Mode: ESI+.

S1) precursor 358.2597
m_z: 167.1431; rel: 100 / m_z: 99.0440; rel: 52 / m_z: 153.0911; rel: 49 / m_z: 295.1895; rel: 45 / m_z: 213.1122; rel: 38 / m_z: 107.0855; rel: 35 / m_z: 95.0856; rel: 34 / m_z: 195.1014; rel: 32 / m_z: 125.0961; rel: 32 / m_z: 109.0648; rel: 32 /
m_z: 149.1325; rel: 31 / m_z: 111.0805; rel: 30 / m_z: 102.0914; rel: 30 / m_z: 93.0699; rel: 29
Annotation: Assigned ions: 167.1431 C11H19O+, 99.0440 C5H7O2+. Tentative composition C19H36NO5+. Retention 151 s.

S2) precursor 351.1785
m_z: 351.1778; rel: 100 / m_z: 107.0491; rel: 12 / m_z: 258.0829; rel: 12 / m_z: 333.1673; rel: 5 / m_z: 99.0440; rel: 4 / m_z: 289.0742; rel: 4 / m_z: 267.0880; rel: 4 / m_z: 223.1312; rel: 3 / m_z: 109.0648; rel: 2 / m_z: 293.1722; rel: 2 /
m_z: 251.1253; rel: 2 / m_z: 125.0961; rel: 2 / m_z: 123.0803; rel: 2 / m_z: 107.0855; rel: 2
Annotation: Losses from the precursor: H2O to 333.1673. Assigned ions: 333.1673 C17H26NaO5+, 223.1312 C11H20NaO3+, 107.0491 C7H7O+, 99.0440 C5H7O2+. Ion C17H28NaO6+, likely [M+Na]+ of C17H28O6; structure open. Retention 141 s.

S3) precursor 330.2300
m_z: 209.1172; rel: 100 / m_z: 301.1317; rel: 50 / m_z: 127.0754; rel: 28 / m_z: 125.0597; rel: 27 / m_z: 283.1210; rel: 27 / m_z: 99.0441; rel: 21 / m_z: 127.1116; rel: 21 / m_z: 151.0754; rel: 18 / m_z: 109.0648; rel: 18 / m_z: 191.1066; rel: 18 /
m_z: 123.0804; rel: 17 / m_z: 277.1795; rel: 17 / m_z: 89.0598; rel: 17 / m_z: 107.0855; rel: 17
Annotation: By mass alone: 127.0754 C7H11O2+, 125.0597 C7H9O2+, 123.0804 C8H11O+, 109.0648 C7H9O+, 99.0441 C5H7O2+. Formula: undetermined. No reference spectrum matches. Retention 130 s.

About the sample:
Species: Homo sapiens
MS platform: Q Exactive
Time: day 3
Extract: ethanol-water (9:1)
Method: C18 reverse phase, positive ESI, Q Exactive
Material: arm skin swab
